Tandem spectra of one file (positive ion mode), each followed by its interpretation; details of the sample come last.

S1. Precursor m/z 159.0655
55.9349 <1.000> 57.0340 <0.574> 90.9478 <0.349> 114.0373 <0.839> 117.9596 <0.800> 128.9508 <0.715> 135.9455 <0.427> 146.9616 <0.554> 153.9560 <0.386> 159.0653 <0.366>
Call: Likely formula C7H10O4 ([M+H]+, ion C7H11O4+). Some main peaks are unassigned, so the spectrum may be mixed. Eluted at 5.4 min.

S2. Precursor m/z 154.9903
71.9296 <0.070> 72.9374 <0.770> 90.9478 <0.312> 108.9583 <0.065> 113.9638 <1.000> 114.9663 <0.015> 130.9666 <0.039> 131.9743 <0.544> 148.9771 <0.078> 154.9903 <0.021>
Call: Reads as inorganic or metal-containing ion. Eluted at 5.7 min.

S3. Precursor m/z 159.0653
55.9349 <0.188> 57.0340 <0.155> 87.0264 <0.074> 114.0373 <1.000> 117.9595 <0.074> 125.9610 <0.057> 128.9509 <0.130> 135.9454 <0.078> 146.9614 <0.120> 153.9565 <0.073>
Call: Best ion formula, uncertain: C7H11O4+. Some main peaks are unassigned, so the spectrum may be mixed. Eluted at 4.8 min.

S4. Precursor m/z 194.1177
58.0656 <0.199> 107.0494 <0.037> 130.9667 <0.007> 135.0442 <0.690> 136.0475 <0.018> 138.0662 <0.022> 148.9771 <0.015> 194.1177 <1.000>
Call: [M]+ of C11H16NO2; best candidate, uncertain: (4-carboxyphenyl)methyl-trimethylazanium, C[N+](C)(C)Cc1ccc(C(=O)O)cc1. Eluted at 5.1 min.
Structure candidates for C11H16NO2 [M]+, most likely first: (4-carboxyphenyl)methyl-trimethylazanium, C[N+](C)(C)Cc1ccc(C(=O)O)cc1: 0.58 | (3-carboxyphenyl)methyl-trimethylazanium, C[N+](C)(C)Cc1cccc(C(=O)O)c1: 0.06 | something else: 0.36
Peak assignments: 58.0656 C3H8N+ | 107.0494 C7H7O+ loss of C4H9NO | 135.0442 C8H7O2+ loss of C3H9N | 194.1177 precursor

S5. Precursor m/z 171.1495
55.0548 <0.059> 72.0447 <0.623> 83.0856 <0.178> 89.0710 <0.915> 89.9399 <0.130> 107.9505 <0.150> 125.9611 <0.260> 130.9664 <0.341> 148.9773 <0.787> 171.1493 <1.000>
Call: Tentatively 3-Cyclohexyl-1,1-dimethylurea, CN(C)C(=O)NC1CCCCC1 or a related isomer (C9H18N2O, [M+H]+). Eluted at 5.2 min.
Structure candidates for C9H18N2O [M+H]+, most likely first: 3-Cyclohexyl-1,1-dimethylurea, CN(C)C(=O)NC1CCCCC1: 0.36 | something else: 0.64
Peak assignments: 55.0548 C4H7+ | 72.0447 C3H6NO+ loss of C6H13N | 83.0856 C6H11+ loss of C3H8N2O | 89.0710 C3H9N2O+ loss of C6H10 | 171.1493 precursor

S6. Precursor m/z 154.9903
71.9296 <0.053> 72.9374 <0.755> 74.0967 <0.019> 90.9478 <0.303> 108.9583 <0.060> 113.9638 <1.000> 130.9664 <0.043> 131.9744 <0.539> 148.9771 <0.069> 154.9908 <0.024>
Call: Reads as inorganic or metal-containing ion. Eluted at 5.2 min.

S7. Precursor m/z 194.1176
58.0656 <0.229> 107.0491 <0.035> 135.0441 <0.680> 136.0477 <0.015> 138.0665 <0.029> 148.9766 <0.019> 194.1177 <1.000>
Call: [M]+ of C11H16NO2; best candidate, uncertain: (4-carboxyphenyl)methyl-trimethylazanium, C[N+](C)(C)Cc1ccc(C(=O)O)cc1. Eluted at 5.6 min.
Structure candidates for C11H16NO2 [M]+, most likely first: (4-carboxyphenyl)methyl-trimethylazanium, C[N+](C)(C)Cc1ccc(C(=O)O)cc1: 0.58 | (3-carboxyphenyl)methyl-trimethylazanium, C[N+](C)(C)Cc1cccc(C(=O)O)c1: 0.06 | something else: 0.36
Peak assignments: 58.0656 C3H8N+ | 107.0491 C7H7O+ loss of C4H9NO | 135.0441 C8H7O2+ loss of C3H9N | 194.1177 precursor

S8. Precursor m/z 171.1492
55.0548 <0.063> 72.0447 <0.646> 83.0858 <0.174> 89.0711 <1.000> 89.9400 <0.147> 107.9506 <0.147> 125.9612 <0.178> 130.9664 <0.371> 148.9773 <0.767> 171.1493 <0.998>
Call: Tentatively 3-Cyclohexyl-1,1-dimethylurea, CN(C)C(=O)NC1CCCCC1 or a related isomer (C9H18N2O, [M+H]+). Eluted at 5.7 min.
Structure candidates for C9H18N2O [M+H]+, most likely first: 3-Cyclohexyl-1,1-dimethylurea, CN(C)C(=O)NC1CCCCC1: 0.35 | something else: 0.65
Peak assignments: 55.0548 C4H7+ | 72.0447 C3H6NO+ loss of C6H13N | 83.0858 C6H11+ loss of C3H8N2O | 89.0711 C3H9N2O+ loss of C6H10 | 171.1493 precursor

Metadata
Species: Mus musculus
Instrument: Q Exactive
Preparation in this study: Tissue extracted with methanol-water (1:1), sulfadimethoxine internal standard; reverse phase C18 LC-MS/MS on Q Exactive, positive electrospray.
Extract: methanol-water (1:1)
Method: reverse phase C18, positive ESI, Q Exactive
Title: ABX 3D Mouse Plates 1-16
